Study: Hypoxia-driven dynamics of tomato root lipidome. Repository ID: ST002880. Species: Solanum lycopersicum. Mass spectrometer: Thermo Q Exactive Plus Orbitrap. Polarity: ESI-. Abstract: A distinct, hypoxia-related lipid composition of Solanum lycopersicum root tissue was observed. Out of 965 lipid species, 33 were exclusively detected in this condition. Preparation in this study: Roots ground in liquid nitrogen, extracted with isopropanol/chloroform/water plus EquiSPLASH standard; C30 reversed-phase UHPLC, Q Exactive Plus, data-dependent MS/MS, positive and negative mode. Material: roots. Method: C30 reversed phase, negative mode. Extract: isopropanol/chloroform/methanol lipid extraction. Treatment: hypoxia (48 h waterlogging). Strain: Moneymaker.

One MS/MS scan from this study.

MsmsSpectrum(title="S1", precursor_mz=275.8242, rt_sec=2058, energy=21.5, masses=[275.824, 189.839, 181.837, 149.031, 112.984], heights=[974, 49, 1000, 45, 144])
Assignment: Reads as inorganic or metal-containing ion. This scan alone may not settle the call. Confidence 0.78.
